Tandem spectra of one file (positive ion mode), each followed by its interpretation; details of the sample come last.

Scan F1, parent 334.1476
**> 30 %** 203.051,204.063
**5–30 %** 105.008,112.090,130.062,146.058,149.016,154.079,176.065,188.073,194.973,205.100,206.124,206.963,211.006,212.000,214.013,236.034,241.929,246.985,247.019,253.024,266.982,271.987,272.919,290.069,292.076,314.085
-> Ion formula probably C18H24NO3S+. A better scan would help confirm this. tR 0.6 min.

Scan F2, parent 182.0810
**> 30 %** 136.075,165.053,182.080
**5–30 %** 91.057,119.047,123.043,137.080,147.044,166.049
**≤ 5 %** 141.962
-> [M+H]+ of C9H11NO3, probably Tyrosine, NC(Cc1ccc(O)cc1)C(=O)O. tR 0.4 min.
Chance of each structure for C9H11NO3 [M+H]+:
- Tyrosine, NC(Cc1ccc(O)cc1)C(=O)O: 0.88
- other: 0.12
Annotated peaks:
- 182.080 C9H12NO3+ precursor
- 166.049 C8H8NO3+ loss of CH4
- 165.053 C9H9O3+ loss of NH3
- 147.044 C9H7O2+ loss of H2O + NH3
- 136.075 C8H10NO+ tyrosine immonium
- 123.043 C7H7O2+ loss of C2H5NO

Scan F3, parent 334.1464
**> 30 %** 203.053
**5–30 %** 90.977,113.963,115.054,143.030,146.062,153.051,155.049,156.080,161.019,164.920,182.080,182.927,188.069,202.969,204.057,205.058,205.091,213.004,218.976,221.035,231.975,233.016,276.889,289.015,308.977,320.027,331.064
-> Ion formula probably C18H24NO3S+. tR 0.5 min.

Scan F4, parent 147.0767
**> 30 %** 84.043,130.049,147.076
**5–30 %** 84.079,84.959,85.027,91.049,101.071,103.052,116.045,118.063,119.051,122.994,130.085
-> Composition C5H11N2O3+; not identified further. A better scan would help confirm this. tR 0.5 min.

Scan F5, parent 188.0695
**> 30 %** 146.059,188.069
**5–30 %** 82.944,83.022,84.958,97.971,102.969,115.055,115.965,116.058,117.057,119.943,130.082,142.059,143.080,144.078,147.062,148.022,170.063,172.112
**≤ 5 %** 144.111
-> Ion formula probably C11H10NO2+. A better scan would help confirm this. tR 0.4 min.
Annotated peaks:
- 188.069 C11H10NO2+ precursor
- 146.059 C9H8NO+ loss of C2H2O

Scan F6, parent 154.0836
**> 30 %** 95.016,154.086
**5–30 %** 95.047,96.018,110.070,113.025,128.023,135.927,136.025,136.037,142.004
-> Ion formula probably C8H12NO2+. tR 0.5 min.

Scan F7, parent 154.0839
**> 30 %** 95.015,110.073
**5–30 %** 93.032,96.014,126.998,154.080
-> Ion formula probably C8H12NO2+. tR 0.5 min.

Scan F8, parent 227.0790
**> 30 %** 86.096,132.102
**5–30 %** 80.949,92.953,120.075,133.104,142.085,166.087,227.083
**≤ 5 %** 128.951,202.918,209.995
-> Composition C11H12N2NaO2+; not identified further. This ion alone may not settle the call. tR 0.5 min.

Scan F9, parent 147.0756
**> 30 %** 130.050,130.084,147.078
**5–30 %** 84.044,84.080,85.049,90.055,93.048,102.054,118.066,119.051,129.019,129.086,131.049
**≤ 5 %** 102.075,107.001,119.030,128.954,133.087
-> [M+H]+ of C5H10N2O3; best candidate, uncertain: Glutamine, NC(=O)CCC(N)C(=O)O. A better scan would help confirm this. tR 0.5 min.
Chance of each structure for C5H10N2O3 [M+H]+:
- Glutamine, NC(=O)CCC(N)C(=O)O: 0.64
- other: 0.36
Annotated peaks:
- 147.078 C5H11N2O3+ precursor
- 130.050 C5H8NO3+ loss of NH3
- 102.054 C4H8NO2+ loss of CH3NO
- 90.055 C3H8NO2+ loss of C2H3NO
- 84.044 C4H6NO+ loss of CH5NO2

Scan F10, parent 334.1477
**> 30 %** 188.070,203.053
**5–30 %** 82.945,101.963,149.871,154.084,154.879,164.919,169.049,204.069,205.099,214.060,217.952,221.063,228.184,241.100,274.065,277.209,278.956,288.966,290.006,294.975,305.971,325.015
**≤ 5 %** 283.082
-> Ion formula probably C18H24NO3S+. A better scan would help confirm this. tR 0.5 min.

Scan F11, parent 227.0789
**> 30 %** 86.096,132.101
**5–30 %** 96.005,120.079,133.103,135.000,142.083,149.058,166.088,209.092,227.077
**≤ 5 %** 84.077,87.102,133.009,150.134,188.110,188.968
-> Composition C11H12N2NaO2+; not identified further. This ion alone may not settle the call. tR 0.5 min.

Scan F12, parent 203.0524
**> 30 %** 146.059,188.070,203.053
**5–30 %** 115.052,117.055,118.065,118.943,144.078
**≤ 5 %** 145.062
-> Reads as calcium adduct ion (CaC6H15N2OS+). tR 0.6 min.

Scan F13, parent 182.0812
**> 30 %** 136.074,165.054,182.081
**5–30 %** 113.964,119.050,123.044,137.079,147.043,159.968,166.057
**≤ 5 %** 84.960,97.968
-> Composition C9H12NO3+; not identified further. A better scan would help confirm this. tR 0.4 min.

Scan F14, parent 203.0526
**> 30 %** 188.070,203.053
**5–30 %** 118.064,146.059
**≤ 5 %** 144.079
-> Reads as calcium adduct ion (CaC6H15N2OS+). tR 0.6 min.

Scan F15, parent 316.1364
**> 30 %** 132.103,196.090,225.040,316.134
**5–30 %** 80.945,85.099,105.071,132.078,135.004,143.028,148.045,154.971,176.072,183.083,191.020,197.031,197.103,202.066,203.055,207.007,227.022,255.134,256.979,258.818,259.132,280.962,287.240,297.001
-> Composition C12H23NNaO7+; not identified further. This ion alone may not settle the call. tR 0.5 min.

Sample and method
Organism or sample type: Homo sapiens
MS platform: maXis 4G
Study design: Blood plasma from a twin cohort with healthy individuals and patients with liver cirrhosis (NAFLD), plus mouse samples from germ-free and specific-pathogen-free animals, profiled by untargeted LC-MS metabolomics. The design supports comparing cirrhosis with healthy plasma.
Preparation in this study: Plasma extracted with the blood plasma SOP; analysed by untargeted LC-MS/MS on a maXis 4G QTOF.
Clinical group: healthy
Material: blood plasma
Dataset: Nobel twin study blood plasma
Keywords: blood, serum, twins, NAFLD, Cirrhosis
